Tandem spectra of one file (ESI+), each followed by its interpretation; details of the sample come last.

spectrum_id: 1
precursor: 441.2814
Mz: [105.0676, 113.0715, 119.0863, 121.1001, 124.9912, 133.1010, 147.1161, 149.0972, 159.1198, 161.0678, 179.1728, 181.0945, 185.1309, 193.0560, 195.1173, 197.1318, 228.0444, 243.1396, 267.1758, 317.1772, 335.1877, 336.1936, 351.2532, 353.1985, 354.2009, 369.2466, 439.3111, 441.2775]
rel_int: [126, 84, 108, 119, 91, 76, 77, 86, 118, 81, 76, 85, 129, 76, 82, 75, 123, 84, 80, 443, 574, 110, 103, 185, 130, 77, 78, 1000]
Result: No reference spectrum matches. No confident formula. Fragments with one fitting formula: 149.0972 C10H13O+, 133.1010 C10H13+, 119.0863 C9H11+, 113.0715 C5H9N2O+. Retention 5.3 min.

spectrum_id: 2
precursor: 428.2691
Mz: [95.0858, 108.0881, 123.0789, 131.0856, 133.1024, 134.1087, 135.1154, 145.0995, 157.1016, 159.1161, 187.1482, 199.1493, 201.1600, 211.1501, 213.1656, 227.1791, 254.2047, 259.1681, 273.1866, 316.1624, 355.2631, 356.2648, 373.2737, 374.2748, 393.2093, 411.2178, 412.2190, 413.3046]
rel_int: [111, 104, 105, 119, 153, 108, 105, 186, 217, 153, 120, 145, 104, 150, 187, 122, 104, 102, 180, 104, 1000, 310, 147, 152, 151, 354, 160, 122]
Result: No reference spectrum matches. No confident formula. Fragments with one fitting formula: 157.1016 C12H13+, 133.1024 C10H13+, 131.0856 C10H11+, 95.0858 C7H11+. Retention 5.3 min.

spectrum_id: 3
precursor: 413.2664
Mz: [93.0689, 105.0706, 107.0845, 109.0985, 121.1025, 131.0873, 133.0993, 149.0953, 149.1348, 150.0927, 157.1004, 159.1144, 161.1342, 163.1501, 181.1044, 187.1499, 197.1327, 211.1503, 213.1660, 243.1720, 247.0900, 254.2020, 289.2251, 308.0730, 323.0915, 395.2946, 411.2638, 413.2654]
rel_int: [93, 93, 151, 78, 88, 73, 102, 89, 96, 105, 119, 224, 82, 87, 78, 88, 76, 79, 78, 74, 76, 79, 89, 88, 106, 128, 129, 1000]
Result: Best ion formula, uncertain: C24H38NaO4+. Retention 5.6 min.

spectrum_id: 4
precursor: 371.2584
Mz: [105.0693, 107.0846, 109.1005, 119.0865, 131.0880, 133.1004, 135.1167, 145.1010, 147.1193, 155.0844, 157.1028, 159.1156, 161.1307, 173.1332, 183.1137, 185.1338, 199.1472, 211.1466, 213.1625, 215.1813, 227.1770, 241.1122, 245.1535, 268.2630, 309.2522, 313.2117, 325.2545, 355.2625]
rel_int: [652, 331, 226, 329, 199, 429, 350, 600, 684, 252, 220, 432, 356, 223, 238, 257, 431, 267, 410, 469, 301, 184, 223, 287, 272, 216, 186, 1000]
label: ["C8H9+", "C8H11+", "C8H13+", "C9H11+", null, "C10H13+", "C10H15+", "C11H13+", null, "C12H11+", null, "C12H15+", null, "C13H17+", null, "C14H17+", "C15H19+", "C16H19+", "C16H21+", null, null, null, "C16H21O2+", null, null, null, "C23H33O+ (CH2O2 lost)", null]
Result: The ion is C24H35O3+. Class: Steroids and steroid derivatives. Confidence 1.00. Retention 5.8 min.

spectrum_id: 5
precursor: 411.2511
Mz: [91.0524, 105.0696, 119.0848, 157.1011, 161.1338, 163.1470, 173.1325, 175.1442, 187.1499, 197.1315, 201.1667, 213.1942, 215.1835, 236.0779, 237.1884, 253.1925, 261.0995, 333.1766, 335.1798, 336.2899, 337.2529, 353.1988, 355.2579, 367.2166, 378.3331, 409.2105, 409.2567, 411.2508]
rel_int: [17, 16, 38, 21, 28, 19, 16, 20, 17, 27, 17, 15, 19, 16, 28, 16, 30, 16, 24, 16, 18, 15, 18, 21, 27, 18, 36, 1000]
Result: Best ion formula, uncertain: C24H36NaO4+. This scan alone may not settle the call. Retention 5.8 min.

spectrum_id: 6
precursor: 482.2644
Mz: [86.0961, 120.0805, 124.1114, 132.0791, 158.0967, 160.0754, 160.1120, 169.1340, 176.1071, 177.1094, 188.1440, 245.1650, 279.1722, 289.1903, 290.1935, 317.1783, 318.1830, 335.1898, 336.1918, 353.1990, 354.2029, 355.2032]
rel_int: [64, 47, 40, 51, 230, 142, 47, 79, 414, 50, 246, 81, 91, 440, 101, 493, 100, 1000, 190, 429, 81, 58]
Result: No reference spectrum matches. No confident formula. Fragments with one fitting formula: 158.0967 C11H12N+, 86.0961 C5H12N+. Retention 5.2 min.

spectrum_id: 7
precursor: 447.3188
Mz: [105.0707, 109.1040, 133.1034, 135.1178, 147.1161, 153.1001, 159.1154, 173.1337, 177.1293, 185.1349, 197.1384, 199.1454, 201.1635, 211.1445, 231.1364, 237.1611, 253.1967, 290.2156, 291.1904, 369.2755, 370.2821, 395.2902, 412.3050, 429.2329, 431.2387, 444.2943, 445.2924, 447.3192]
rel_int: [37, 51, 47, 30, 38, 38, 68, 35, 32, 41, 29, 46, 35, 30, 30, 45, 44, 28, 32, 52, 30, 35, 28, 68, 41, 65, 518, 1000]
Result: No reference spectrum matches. No confident formula. Fragments with one fitting formula: 135.1178 C10H15+, 105.0707 C8H9+. Retention 5.6 min.

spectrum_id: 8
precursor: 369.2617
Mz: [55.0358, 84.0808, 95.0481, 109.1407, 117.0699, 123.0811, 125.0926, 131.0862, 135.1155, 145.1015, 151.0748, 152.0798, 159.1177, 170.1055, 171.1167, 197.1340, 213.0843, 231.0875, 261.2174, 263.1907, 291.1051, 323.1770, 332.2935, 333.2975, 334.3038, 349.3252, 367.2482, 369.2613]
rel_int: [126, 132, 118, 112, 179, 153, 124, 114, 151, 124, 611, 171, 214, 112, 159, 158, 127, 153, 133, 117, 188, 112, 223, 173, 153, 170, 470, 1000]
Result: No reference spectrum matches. No confident formula. Fragments with one fitting formula: 171.1167 C13H15+, 159.1177 C12H15+, 145.1015 C11H13+, 131.0862 C10H11+, 123.0811 C8H11O+, 117.0699 C9H9+, 84.0808 C5H10N+. Possible markers: 84.0808 (lysine or pipecolate immonium). Retention 5.5 min.

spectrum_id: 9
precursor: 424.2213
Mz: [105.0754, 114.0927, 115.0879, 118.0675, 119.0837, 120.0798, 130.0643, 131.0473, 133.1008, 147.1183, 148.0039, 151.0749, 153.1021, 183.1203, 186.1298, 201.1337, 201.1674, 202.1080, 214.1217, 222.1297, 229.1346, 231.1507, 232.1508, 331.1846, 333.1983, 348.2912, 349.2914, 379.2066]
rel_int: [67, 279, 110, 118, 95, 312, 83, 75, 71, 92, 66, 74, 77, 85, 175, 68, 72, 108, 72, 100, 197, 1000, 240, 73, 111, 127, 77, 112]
label: [null, null, "C5H11N2O+", null, null, "C8H10N+", "C9H8N+", null, "C10H13+", null, null, "C9H11O2+", "C8H13N2O+", null, null, null, null, "C9H16NO4+", "C14H16NO+", null, "C14H17N2O+", "C14H19N2O+", null, null, "C22H25N2O+ (C2H5NO3 lost)", null, null, null]
Result: Best ion formula, uncertain: C24H30N3O4+. This scan alone may not settle the call. Confidence 0.74. Retention 5.5 min.

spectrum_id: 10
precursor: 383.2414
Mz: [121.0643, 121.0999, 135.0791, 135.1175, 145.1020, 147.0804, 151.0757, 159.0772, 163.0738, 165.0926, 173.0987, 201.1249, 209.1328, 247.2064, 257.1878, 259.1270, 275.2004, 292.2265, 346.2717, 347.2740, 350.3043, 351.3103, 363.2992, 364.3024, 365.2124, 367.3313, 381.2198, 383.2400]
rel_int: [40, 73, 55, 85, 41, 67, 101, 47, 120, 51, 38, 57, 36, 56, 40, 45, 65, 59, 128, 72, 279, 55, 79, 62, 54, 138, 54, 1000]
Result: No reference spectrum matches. No confident formula. Fragments with one fitting formula: 145.1020 C11H13+, 135.1175 C10H15+. Retention 5.3 min.

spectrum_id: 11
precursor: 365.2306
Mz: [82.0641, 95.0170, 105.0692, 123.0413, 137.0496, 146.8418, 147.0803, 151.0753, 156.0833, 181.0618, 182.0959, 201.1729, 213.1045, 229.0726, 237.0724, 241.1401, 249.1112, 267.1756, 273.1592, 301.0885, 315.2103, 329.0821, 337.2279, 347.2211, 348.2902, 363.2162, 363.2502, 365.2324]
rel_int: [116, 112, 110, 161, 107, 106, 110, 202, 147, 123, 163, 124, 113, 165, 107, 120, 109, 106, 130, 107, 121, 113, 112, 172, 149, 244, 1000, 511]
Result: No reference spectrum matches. No confident formula. Mass differences fit H2O to 347.2211. Retention 5.8 min.

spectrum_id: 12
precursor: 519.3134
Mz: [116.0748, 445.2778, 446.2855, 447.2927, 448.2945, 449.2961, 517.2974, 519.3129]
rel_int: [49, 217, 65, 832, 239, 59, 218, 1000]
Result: Likely formula C24H48O10 ([M+Na]+, ion C24H48NaO10+). Class: Carboxylic acids and derivatives. This scan alone may not settle the call. Confidence 0.78. Retention 5.1 min.
Chance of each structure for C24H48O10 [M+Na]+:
CC(O)COC(C)COC(C)COC(C)COC(C)COC(C)COC(C)COCCC(=O)O 0.16
CC(O)COC(C)COC(C)COC(C)COC(C)COC(C)COC(C)COC(C)C(=O)O (in silico) 0.03
something else 0.81

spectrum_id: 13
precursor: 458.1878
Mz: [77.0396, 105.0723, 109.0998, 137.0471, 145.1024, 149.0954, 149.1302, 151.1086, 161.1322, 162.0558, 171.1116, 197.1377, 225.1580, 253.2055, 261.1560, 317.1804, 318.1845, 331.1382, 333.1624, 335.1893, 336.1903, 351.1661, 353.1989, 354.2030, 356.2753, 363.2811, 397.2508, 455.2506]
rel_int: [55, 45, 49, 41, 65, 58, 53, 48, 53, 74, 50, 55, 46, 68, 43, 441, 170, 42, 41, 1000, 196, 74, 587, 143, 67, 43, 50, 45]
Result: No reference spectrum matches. No confident formula. Fragments with one fitting formula: 161.1322 C12H17+, 145.1024 C11H13+, 77.0396 C6H5+. Retention 5.1 min.

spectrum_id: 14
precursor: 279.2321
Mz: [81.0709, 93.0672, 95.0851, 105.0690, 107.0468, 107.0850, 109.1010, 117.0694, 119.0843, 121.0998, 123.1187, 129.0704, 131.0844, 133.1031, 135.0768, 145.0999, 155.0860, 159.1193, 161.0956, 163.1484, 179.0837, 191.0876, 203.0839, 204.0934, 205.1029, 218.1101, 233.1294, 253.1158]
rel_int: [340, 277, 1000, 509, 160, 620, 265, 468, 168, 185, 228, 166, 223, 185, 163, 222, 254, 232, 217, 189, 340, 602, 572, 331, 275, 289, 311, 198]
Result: The ion is C18H31O2+. Much of the strong signal is not assigned to this ion. Retention 5.1 min.

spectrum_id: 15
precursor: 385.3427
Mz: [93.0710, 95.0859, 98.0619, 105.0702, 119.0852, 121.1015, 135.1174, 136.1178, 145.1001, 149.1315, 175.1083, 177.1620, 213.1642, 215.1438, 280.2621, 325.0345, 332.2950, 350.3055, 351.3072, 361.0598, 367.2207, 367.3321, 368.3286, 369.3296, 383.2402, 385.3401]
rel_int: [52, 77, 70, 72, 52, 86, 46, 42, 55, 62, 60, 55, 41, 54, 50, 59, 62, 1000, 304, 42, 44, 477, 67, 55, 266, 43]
label: ["C7H9+", "C7H11+", null, "C8H9+", "C9H11+", "C9H13+", "C10H15+", null, "C11H13+", "C11H17+", "C7H15N2O3+", null, null, null, "C18H34NO+", null, "C22H38NO+ (2 H2O + NH3 lost)", "C22H40NO2+ (H2O + NH3 lost)", null, null, null, "C22H43N2O2+ (H2O lost)", null, null, null, "C22H45N2O3+ precursor"]
Result: Best ion formula, uncertain: C22H45N2O3+. Confidence 0.69. Retention 5.2 min.

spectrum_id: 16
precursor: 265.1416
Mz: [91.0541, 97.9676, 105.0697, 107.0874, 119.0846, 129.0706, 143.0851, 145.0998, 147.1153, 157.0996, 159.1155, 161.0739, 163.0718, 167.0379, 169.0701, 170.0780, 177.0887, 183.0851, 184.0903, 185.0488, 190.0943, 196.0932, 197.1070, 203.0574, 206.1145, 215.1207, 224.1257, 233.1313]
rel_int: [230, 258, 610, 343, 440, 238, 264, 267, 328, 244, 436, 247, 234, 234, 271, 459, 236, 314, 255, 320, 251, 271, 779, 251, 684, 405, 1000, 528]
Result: Best ion formula, uncertain: C15H21O4+. This scan alone may not settle the call. Much of the strong signal is not assigned to this ion. Retention 5.3 min.

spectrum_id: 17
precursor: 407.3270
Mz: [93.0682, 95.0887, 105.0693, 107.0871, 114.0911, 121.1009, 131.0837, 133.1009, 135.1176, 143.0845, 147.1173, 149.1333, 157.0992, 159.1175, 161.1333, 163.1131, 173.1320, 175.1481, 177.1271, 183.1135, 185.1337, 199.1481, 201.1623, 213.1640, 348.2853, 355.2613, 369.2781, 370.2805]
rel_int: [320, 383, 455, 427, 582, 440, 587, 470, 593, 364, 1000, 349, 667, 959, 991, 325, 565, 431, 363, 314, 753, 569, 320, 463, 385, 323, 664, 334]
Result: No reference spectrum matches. Tentative formulas, best first: C24H43N2O3+ (72% of fragment height). Fragments with one fitting formula: 161.1333 C12H17+, 159.1175 C12H15+, 149.1333 C11H17+, 147.1173 C11H15+, 135.1176 C10H15+, 133.1009 C10H13+, 121.1009 C9H13+. Retention 5.6 min.

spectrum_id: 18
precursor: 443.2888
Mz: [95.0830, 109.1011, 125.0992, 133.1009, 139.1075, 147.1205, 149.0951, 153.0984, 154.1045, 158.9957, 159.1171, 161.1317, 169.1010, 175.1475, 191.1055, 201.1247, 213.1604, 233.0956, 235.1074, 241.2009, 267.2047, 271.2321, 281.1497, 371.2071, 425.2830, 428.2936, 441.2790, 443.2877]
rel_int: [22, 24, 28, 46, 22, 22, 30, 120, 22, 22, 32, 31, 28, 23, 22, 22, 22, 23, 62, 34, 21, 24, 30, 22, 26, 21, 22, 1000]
label: [null, "C8H13+", null, "C10H13+", null, null, "C10H13O+", null, null, null, "C12H15+", "C12H17+", "C13H13+", "C13H19+", null, null, null, "C17H13O+", null, null, null, null, null, null, null, null, null, "C24H40N2NaO4+ precursor"]
Result: Best ion formula, uncertain: C24H40N2NaO4+. This scan alone may not settle the call. Confidence 0.76. Retention 5.7 min.

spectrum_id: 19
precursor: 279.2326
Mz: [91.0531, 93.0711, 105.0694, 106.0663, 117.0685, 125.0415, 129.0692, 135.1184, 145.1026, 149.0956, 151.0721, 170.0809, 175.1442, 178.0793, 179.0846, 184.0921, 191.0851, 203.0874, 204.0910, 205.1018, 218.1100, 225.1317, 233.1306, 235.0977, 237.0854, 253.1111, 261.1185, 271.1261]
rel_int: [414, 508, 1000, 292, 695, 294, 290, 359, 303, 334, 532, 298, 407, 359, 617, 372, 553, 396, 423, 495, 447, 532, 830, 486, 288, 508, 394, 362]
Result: Best ion formula, uncertain: C18H31O2+. Much of the strong signal is not assigned to this ion. Retention 5.7 min.

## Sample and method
Source: Mus musculus
Instrument: maXis
Study design: Fecal metabolomics of young male mice given human milk oligosaccharides or related oligosaccharides (2FL, 3SL, 6SL, GOS, pooled HMO) in drinking water. Feces were sampled before, during and after treatment to follow the metabolic effect over time.
Treatment: pHMO in drinking water
Material: feces
Method: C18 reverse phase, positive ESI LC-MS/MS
Treatment stage: Post-treatment
Time: day after treatment: d13
Tags: Metabolomics
